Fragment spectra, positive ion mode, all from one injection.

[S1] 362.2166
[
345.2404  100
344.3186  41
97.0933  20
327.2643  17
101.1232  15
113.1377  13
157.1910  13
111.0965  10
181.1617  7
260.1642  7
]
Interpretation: Composition C17H32NO7+; not identified further. This scan alone may not settle the call. Some main peaks are unassigned, so the spectrum may be mixed. RT = 14.7 min

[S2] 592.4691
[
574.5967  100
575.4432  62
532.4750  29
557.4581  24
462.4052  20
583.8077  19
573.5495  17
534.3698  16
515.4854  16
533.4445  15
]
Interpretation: Losses from the precursor: NH3 to 575.4432. Composition C32H67NO6P+; not identified further. This scan alone may not settle the call. RT = 14.7 min

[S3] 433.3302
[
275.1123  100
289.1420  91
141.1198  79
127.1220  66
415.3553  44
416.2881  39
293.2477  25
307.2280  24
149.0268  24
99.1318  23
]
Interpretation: Ion formula probably C27H45O4+. This scan alone may not settle the call. Some main peaks are unassigned, so the spectrum may be mixed. RT = 15.0 min

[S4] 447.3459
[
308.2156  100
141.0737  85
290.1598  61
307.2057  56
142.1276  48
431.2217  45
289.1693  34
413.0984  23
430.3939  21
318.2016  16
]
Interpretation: Ion formula probably C28H47O4+. This scan alone may not settle the call. Some main peaks are unassigned, so the spectrum may be mixed. RT = 15.0 min

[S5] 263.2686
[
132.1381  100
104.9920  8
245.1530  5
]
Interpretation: Ion formula probably C14H35N2O2+. Estimated probability 0.74. RT = 15.0 min

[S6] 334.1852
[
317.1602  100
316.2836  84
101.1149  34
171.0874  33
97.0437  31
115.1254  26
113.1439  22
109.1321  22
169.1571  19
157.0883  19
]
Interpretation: Losses from the precursor: NH3 to 317.1602. Fragments with one fitting formula: 171.0874 C6H11N4O2+. No formula scored well. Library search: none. RT = 15.1 min

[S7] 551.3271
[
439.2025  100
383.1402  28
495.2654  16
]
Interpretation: Losses from the precursor: C4H8 to 495.2654. [M+H]+ of C34H47O4P; best candidate, uncertain: bis(2,4-ditert-butylphenyl) phenyl phosphate, CC(C)(C)c1ccc(OP(=O)(Oc2ccccc2)Oc2ccc(C(C)(C)C)cc2C(C)(C)C)c(C(C)(C)C)c1. Class: Organic phosphoric acids and derivatives. Estimated probability 0.55. RT = 15.2 min.
Structure candidates for C34H47O4P [M+H]+, most likely first: bis(2,4-ditert-butylphenyl) phenyl phosphate, CC(C)(C)c1ccc(OP(=O)(Oc2ccccc2)Oc2ccc(C(C)(C)C)cc2C(C)(C)C)c(C(C)(C)C)c1 (0.55); other (0.45)

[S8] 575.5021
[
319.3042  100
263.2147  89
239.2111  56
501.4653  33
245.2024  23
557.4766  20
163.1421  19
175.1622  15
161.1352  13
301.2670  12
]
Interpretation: Ion formula probably C37H67O4+. RT = 15.3 min

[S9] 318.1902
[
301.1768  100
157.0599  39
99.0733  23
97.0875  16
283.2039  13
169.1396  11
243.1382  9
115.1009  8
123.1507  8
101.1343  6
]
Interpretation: Composition C15H28NO6+; not identified further. This scan alone may not settle the call. Some main peaks are unassigned, so the spectrum may be mixed. RT = 15.5 min

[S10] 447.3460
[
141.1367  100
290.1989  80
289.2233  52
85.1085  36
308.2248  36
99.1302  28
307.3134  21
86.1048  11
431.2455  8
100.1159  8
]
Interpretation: Ion formula probably C28H47O4+. This scan alone may not settle the call. Some main peaks are unassigned, so the spectrum may be mixed. RT = 15.5 min

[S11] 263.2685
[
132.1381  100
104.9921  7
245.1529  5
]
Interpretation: Ion formula probably C14H35N2O2+. Estimated probability 0.74. RT = 15.6 min

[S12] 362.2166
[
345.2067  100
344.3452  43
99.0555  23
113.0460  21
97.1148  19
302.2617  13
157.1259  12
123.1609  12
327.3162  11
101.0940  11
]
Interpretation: Composition C17H32NO7+; not identified further. This scan alone may not settle the call. Some main peaks are unassigned, so the spectrum may be mixed. RT = 15.8 min

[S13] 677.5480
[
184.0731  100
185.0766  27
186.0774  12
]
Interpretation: Ion formula probably C37H76N2O6P+. What was isolated is the M+2 isotope of that ion. Estimated probability 0.62. RT = 15.9 min

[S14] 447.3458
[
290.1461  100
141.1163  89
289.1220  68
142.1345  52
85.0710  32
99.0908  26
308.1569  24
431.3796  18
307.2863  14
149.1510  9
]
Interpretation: Ion formula probably C28H47O4+. This scan alone may not settle the call. Some main peaks are unassigned, so the spectrum may be mixed. RT = 16.1 min

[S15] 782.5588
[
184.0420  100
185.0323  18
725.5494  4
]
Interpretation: Ion formula probably C44H79NO8P+. What was isolated is the M+2 isotope of that ion. RT = 16.2 min

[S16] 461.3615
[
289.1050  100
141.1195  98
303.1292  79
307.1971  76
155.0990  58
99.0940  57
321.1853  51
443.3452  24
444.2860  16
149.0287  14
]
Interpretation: Ion formula probably C29H49O4+. This scan alone may not settle the call. Some main peaks are unassigned, so the spectrum may be mixed. RT = 16.2 min

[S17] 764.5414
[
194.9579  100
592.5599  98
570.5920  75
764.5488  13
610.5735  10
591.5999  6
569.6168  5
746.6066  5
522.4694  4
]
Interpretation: Ion formula probably C40H79NO10P+. This scan alone may not settle the call. RT = 16.2 min

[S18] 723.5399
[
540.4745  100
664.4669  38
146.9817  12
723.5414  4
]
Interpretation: Losses from the precursor: C3H9N to 664.4669. Fragments: 664.4669 C36H68NNaO6P+, 146.9817 C2H5NaO4P+. A weak lead: SM 34:2;O2, C39H77N2O6P, [M+Na]+. Estimated probability 0.55. RT = 16.5 min

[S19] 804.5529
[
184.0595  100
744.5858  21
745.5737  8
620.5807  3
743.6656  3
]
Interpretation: A weak lead: PC 38:7, C46H78NO8P, [M+H]+. This scan alone may not settle the call. Estimated probability 0.68. RT = 16.5 min

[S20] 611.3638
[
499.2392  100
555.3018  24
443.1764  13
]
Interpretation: Losses from the precursor: C4H8 to 555.3018. Ion formula probably C40H52O3P+. Class: Benzene and substituted derivatives. Estimated probability 0.66. RT = 16.6 min.
Structure candidates for C40H51O3P [M+H]+, most likely first: CC(C)(C)c1ccc(OP(Oc2ccc(-c3ccccc3)cc2)Oc2ccc(C(C)(C)C)cc2C(C)(C)C)c(C(C)(C)C)c1 (in silico) (0.10); other (0.90)

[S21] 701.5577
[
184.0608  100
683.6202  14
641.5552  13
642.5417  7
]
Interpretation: Ion formula probably C39H78N2O6P+. This scan alone may not settle the call. RT = 16.9 min

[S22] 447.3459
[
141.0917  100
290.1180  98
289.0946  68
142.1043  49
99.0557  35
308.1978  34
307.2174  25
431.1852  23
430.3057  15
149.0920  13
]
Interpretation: Ion formula probably C28H47O4+. Some main peaks are unassigned, so the spectrum may be mixed. RT = 17.0 min

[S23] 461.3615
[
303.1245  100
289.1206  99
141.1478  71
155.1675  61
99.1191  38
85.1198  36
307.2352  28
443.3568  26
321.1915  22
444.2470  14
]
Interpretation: Ion formula probably C29H49O4+. This scan alone may not settle the call. Some main peaks are unassigned, so the spectrum may be mixed. RT = 17.0 min

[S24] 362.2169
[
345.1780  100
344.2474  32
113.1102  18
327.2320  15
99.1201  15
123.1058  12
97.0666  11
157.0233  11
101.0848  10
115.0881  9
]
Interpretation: Ion formula probably C17H32NO7+. This scan alone may not settle the call. RT = 17.0 min

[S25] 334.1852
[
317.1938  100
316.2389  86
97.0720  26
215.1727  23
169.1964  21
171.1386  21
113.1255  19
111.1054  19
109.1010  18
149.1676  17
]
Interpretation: Fragments with one fitting formula: 109.1010 C8H13+. No formula scored well. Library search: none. RT = 17.1 min

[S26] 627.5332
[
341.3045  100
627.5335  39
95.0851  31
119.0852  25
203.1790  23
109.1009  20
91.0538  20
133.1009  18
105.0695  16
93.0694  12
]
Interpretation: Peaks explained: 341.3045 C21H41O3+, 119.0852 C9H11+, 95.0851 C7H11+. Ion formula probably C41H71O4+. RT = 17.1 min

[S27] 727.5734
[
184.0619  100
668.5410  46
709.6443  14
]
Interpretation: C41H80N2O6P+; most likely C41H79N2O6P as [M+H]+. No structure assigned. This scan alone may not settle the call. Estimated probability 0.79. RT = 17.1 min

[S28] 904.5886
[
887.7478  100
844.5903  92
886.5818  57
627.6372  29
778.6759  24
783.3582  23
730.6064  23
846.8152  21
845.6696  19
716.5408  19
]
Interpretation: Ion formula probably C47H87NO13P+. RT = 17.2 min

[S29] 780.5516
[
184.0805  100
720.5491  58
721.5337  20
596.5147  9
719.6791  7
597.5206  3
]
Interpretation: Ion formula probably C44H79NO8P+. RT = 17.2 min

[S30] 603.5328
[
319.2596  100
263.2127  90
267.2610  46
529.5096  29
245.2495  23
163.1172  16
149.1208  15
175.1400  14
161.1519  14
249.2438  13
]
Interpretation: Ion formula probably C39H71O4+. RT = 17.4 min

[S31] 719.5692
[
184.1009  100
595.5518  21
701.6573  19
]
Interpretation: C39H80N2O7P+; most likely C39H79N2O7P as [M+H]+. No structure assigned. This scan alone may not settle the call. Estimated probability 0.76. RT = 17.6 min

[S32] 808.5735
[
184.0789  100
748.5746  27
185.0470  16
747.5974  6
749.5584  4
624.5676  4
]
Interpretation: Ion formula probably C46H81NO8P+. What was isolated is the M+2 isotope of that ion. RT = 17.6 min

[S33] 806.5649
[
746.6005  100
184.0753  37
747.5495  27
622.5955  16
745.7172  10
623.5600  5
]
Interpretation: Ion formula probably C46H81NO8P+. This scan alone may not settle the call. Some main peaks are unassigned, so the spectrum may be mixed. RT = 17.7 min

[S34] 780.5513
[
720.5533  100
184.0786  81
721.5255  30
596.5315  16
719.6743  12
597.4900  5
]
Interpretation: Ion formula probably C44H79NO8P+. Some main peaks are unassigned, so the spectrum may be mixed. RT = 17.7 min

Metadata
Source: Homo sapiens
MS platform: LTQ Velos ETD
Study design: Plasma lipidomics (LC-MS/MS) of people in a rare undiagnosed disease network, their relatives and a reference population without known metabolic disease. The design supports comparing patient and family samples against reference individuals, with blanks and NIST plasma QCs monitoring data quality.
Method: LC-MS/MS lipidomics positive mode
Clinical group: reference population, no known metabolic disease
Material: blood plasma
Data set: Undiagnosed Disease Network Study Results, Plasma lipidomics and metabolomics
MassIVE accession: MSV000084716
